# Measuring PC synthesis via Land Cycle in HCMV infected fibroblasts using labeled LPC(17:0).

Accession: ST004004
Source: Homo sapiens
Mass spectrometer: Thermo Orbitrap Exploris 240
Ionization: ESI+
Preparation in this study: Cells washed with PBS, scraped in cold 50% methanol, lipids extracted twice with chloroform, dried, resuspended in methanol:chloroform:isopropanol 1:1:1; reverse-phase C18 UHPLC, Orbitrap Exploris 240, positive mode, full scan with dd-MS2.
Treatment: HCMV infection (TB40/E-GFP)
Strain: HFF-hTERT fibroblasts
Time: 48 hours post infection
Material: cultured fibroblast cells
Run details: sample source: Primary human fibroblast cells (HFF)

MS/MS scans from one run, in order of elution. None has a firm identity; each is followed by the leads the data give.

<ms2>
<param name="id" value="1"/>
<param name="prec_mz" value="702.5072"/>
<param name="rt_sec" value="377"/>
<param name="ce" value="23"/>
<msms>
  <ion moz="184.0733" i="100" label="C5H15NO4P+"/>
  <ion moz="702.5071" i="22" label="C38H73NO8P+ precursor"/>
</msms>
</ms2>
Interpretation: Ion C38H73NO8P+, likely [M+H]+ of C38H72NO8P; structure open. Class: Glycerophospholipids. This scan alone may not settle the call. Confidence 0.78.

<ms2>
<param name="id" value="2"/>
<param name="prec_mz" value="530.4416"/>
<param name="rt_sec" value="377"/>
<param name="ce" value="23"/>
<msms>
  <ion moz="77.8734" i="60"/>
  <ion moz="266.1748" i="100" label="C15H24NO3+"/>
  <ion moz="307.3603" i="59"/>
  <ion moz="369.3008" i="86" label="C22H41O4+"/>
  <ion moz="373.3466" i="58"/>
</msms>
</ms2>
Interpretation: Ion formula probably C30H60NO6+. Confidence 0.71.

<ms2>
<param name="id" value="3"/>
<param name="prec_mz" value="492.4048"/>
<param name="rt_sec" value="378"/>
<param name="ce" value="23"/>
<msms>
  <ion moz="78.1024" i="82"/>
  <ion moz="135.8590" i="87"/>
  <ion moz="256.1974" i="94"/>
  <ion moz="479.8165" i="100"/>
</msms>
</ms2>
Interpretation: Ion formula probably C30H54NO4+. This scan alone may not settle the call. Much of the strong signal is not assigned to this ion.

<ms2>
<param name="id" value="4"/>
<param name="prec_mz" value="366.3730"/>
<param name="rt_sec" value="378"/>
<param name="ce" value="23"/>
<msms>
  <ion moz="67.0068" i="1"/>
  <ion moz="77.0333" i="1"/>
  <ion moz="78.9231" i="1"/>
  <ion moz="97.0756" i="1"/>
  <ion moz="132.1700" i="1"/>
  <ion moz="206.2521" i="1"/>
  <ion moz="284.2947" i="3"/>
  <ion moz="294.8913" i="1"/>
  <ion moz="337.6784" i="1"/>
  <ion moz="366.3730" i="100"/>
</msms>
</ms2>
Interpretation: Ion formula probably C24H48NO+. This scan alone may not settle the call.

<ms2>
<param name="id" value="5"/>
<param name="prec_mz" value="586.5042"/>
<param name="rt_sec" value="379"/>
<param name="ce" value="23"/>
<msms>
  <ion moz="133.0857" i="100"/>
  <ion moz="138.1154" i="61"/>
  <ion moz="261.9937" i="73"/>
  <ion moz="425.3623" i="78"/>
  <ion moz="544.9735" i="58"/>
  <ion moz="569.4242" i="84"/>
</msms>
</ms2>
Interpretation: Ion formula probably C34H68NO6+.

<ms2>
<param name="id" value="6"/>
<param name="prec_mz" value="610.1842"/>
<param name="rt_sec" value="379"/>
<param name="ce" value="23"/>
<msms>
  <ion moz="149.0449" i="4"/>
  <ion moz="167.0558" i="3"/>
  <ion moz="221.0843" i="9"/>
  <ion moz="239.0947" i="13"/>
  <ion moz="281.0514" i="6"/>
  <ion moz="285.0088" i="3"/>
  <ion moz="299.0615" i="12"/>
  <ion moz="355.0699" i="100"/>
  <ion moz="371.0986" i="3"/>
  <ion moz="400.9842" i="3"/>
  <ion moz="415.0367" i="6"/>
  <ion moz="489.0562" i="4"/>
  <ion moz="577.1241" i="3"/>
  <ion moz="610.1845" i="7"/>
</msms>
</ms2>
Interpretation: Reads as siloxane background ion. Confidence 0.95.

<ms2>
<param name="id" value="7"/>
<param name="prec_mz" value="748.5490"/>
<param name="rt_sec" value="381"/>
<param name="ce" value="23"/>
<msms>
  <ion moz="184.0733" i="100" label="C5H15NO4P+"/>
  <ion moz="496.3401" i="6" label="C24H51NO7P+"/>
  <ion moz="565.4211" i="2"/>
  <ion moz="689.4182" i="2"/>
  <ion moz="748.5517" i="39" label="C40H79NO9P+ precursor"/>
</msms>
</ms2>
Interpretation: Ion C40H79NO9P+, likely [M+H]+ of C40H78NO9P; structure open. Confidence 0.78.

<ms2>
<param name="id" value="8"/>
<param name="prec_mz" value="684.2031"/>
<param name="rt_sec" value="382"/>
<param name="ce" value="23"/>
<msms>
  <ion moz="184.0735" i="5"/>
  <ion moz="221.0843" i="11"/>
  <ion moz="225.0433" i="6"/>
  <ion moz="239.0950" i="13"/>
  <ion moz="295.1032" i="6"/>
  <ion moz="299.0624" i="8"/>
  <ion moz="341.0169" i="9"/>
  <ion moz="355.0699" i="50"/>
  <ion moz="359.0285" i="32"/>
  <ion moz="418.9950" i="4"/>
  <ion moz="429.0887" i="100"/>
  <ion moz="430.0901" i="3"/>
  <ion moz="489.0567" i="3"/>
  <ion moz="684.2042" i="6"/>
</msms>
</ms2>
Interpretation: Reads as siloxane background ion. Confidence 0.95.

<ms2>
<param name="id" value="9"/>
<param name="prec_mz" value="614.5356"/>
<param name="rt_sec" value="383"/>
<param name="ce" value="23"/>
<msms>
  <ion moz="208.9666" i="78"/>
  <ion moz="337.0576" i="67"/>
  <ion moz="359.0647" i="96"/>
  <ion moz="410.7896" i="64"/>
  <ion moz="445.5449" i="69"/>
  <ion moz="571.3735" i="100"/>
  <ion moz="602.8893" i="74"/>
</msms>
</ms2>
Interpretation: Ion formula C36H72NO6+; adduct and structure open. This scan alone may not settle the call. Much of the strong signal is not assigned to this ion.

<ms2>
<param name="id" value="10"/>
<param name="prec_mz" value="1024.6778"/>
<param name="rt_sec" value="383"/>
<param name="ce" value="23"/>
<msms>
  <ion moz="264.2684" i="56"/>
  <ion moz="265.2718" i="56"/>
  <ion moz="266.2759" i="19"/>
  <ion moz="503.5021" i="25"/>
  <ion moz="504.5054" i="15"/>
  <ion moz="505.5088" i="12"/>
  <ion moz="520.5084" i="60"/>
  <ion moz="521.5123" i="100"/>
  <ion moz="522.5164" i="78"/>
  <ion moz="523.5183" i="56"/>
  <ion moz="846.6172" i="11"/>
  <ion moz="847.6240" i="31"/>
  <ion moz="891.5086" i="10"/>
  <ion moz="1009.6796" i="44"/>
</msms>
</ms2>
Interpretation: Ion formula C52H98NO18+; adduct and structure open. Much of the strong signal is not assigned to this ion.

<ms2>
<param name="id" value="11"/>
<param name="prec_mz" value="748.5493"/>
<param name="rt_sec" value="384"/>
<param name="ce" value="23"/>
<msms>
  <ion moz="90.9559" i="3"/>
  <ion moz="139.1019" i="2"/>
  <ion moz="184.0732" i="100" label="C5H15NO4P+"/>
  <ion moz="185.0772" i="12"/>
  <ion moz="264.0946" i="2"/>
  <ion moz="313.2756" i="4"/>
  <ion moz="519.5400" i="2"/>
  <ion moz="732.4014" i="3"/>
</msms>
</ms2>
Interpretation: Likely the lipid PS O-34:1 (C40H78NO9P, [M+H]+). Confidence 0.74.

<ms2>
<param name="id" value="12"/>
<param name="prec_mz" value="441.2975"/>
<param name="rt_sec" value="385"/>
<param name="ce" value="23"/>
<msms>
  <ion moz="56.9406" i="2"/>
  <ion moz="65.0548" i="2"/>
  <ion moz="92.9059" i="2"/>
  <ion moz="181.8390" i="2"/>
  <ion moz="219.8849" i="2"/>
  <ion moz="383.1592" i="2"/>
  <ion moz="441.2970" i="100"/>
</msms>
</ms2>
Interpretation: Ion formula probably C26H42NaO4+. Another ion of the same compound would help confirm this. The spectrum may be mixed.

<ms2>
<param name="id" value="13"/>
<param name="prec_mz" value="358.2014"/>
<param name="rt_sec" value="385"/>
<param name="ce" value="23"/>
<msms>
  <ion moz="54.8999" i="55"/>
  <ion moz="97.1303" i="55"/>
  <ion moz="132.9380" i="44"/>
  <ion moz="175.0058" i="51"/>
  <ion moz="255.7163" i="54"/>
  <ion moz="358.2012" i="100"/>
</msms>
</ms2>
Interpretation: Ion formula probably C21H28NO4+. This scan alone may not settle the call.

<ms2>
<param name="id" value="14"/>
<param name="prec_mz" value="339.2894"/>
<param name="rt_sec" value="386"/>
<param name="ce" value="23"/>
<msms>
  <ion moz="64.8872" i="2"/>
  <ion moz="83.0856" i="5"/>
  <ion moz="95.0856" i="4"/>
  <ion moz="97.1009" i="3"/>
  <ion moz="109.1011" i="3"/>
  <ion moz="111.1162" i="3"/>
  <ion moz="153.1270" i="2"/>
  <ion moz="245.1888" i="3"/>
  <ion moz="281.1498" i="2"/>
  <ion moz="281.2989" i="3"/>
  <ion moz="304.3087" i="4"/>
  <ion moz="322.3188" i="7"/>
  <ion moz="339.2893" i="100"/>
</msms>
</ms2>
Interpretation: Ion formula probably C21H39O3+.

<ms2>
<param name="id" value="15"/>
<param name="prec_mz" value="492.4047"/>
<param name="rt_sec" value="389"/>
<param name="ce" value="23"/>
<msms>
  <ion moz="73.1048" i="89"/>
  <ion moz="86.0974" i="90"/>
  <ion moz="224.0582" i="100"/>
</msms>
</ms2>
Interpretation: Ion formula probably C30H54NO4+. This scan alone may not settle the call.

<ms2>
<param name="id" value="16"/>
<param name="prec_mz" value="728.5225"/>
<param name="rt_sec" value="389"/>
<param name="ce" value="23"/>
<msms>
  <ion moz="184.0732" i="100" label="C5H15NO4P+"/>
  <ion moz="710.5461" i="2"/>
  <ion moz="728.5216" i="22" label="C40H75NO8P+ precursor"/>
</msms>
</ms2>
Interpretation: Ion C40H75NO8P+, likely [M+H]+ of C40H74NO8P; structure open. Class: Glycerophospholipids. Confidence 0.81.

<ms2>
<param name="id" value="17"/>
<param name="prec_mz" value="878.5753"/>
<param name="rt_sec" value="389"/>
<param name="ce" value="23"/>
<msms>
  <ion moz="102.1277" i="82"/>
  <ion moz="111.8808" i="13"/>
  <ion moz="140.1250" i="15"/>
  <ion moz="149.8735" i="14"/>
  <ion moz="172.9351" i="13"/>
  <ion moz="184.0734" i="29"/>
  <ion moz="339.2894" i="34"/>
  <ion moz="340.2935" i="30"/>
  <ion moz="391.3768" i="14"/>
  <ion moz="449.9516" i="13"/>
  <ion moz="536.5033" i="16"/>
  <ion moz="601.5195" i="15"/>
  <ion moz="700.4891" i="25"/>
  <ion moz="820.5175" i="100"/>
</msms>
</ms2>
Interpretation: Ion formula probably C45H85NO13P+.

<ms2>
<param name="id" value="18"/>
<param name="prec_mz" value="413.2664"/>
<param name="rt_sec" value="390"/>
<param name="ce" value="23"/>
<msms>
  <ion moz="153.8058" i="1"/>
  <ion moz="161.8258" i="1"/>
  <ion moz="183.8087" i="1"/>
  <ion moz="189.0163" i="2" label="C8H6NaO4+"/>
  <ion moz="256.1027" i="1"/>
  <ion moz="301.1413" i="8" label="C16H22NaO4+"/>
  <ion moz="373.9407" i="1"/>
  <ion moz="413.2661" i="100" label="C24H38NaO4+ precursor"/>
</msms>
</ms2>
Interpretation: [M+Na]+ of C24H38O4; a weak lead is Dioctyl Phthalate, CCCCCCCCOC(=O)c1ccccc1C(=O)OCCCCCCCC or something close to it. Confidence 0.61.
Structure candidates for C24H38O4 [M+Na]+, most likely first: Dioctyl Phthalate, CCCCCCCCOC(=O)c1ccccc1C(=O)OCCCCCCCC 0.61; Diisooctyl phthalate, CC(C)CCCCCOC(=O)c1ccccc1C(=O)OCCCCCC(C)C 0.07; not listed 0.32

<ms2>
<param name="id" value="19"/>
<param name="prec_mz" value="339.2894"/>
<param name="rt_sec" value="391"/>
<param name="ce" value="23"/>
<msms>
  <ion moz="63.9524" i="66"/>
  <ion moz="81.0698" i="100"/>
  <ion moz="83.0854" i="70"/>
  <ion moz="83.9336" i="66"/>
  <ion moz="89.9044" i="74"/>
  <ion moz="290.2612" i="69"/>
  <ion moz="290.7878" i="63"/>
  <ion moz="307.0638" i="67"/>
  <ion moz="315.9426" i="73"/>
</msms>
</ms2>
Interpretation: Ion formula probably C21H39O3+. Much of the strong signal is not assigned to this ion.

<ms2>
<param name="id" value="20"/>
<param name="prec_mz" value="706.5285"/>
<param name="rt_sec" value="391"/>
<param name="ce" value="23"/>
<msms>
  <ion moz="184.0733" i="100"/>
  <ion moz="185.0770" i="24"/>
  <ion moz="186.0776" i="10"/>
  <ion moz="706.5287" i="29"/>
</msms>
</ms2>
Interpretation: Likely the lipid PC 30:1 (C38H74NO8P, [M+H]+). What was isolated is the M+2 isotope of that ion. Confidence 0.77.

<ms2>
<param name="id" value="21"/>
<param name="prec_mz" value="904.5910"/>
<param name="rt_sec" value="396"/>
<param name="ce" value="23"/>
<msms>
  <ion moz="124.1252" i="17"/>
  <ion moz="184.0739" i="17" label="C5H15NO4P+"/>
  <ion moz="282.3535" i="16"/>
  <ion moz="286.9900" i="100"/>
  <ion moz="309.0155" i="18" label="C13H10O7P+"/>
  <ion moz="327.0264" i="36" label="C13H12O8P+"/>
  <ion moz="625.5279" i="16"/>
  <ion moz="627.5325" i="77"/>
  <ion moz="628.5367" i="21"/>
  <ion moz="667.4322" i="18" label="C37H64O8P+"/>
  <ion moz="726.5010" i="23"/>
  <ion moz="819.5113" i="51"/>
  <ion moz="846.5261" i="15" label="C44H79O13P+•"/>
  <ion moz="871.7186" i="16"/>
</msms>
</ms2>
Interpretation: Ion formula probably C47H87NO13P+. Confidence 0.77.

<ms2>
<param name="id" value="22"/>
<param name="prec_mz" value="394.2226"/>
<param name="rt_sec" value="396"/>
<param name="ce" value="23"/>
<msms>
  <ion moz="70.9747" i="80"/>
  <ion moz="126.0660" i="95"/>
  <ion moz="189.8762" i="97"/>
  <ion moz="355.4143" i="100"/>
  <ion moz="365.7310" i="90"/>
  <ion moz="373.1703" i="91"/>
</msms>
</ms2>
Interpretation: Ion formula probably C21H32NO6+. This scan alone may not settle the call. Much of the strong signal is not assigned to this ion.

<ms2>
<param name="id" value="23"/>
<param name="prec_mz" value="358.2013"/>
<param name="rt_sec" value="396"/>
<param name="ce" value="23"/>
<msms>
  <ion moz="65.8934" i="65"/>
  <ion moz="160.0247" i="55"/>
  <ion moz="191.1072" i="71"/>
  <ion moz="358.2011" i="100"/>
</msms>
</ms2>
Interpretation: Ion formula probably C21H28NO4+.

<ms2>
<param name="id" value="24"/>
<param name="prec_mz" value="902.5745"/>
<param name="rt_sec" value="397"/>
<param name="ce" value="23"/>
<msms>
  <ion moz="102.1279" i="100"/>
  <ion moz="184.0731" i="51" label="C5H15NO4P+"/>
  <ion moz="307.8656" i="29"/>
  <ion moz="308.0191" i="34"/>
  <ion moz="326.0287" i="45"/>
  <ion moz="497.4626" i="31"/>
  <ion moz="625.5189" i="39" label="C41H69O4+"/>
</msms>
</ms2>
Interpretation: Ion formula probably C47H85NO13P+. This scan alone may not settle the call. Confidence 0.70.

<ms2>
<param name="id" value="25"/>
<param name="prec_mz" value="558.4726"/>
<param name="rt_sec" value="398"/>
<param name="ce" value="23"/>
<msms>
  <ion moz="133.0858" i="28"/>
  <ion moz="139.8373" i="19"/>
  <ion moz="369.2997" i="53" label="C22H41O4+"/>
  <ion moz="397.3304" i="100" label="C24H45O4+"/>
  <ion moz="541.3926" i="25"/>
</msms>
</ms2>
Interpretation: Ion formula probably C32H64NO6+.

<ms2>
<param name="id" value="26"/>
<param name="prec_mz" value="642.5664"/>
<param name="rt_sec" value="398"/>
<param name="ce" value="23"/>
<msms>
  <ion moz="83.9758" i="36"/>
  <ion moz="102.1277" i="100" label="C6H16N+"/>
  <ion moz="134.1583" i="33"/>
  <ion moz="191.1062" i="61" label="C12H15O2+"/>
  <ion moz="200.1642" i="36" label="C11H22NO2+"/>
  <ion moz="306.8152" i="36"/>
  <ion moz="580.6353" i="42"/>
</msms>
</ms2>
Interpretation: Ion formula probably C38H76NO6+. This scan alone may not settle the call. Confidence 0.72.

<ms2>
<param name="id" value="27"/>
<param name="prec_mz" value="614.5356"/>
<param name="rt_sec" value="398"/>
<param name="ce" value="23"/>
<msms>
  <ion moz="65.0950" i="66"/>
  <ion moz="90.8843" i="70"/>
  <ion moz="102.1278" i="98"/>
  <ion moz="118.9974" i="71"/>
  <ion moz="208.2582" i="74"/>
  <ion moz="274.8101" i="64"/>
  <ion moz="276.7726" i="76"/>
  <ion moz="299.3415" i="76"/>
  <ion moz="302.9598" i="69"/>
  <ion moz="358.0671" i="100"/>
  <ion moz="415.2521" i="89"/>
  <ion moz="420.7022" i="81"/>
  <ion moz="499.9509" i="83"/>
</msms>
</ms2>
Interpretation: Ion formula C36H72NO6+; adduct and structure open. This scan alone may not settle the call. Much of the strong signal is not assigned to this ion.

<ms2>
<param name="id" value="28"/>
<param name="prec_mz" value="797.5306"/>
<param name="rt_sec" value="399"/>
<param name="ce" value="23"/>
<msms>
  <ion moz="184.0733" i="10" label="C9H12O4+•"/>
  <ion moz="339.2891" i="7" label="C21H39O3+"/>
  <ion moz="369.0803" i="2"/>
  <ion moz="433.2325" i="3"/>
  <ion moz="441.2373" i="7" label="C21H39NaO6P+"/>
  <ion moz="457.2330" i="3"/>
  <ion moz="459.2477" i="100" label="C21H41NaO7P+"/>
  <ion moz="461.2621" i="2"/>
  <ion moz="485.2631" i="3"/>
  <ion moz="533.2833" i="3"/>
  <ion moz="729.5138" i="3"/>
  <ion moz="776.1361" i="2"/>
  <ion moz="779.5178" i="6" label="C42H77NaO9P+ loss of H2O"/>
  <ion moz="797.5302" i="100" label="C42H79NaO10P+ precursor"/>
</msms>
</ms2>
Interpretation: Ion formula probably C42H79NaO10P+. Class: Glycerophospholipids. Confidence 0.68.

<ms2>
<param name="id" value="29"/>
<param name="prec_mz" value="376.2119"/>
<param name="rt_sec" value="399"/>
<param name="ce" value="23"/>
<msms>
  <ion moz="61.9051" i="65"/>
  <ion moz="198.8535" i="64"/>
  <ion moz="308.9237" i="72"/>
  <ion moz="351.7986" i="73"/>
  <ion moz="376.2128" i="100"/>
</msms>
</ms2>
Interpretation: Ion formula probably C21H30NO5+. Another ion of the same compound would help confirm this. Much of the strong signal is not assigned to this ion.
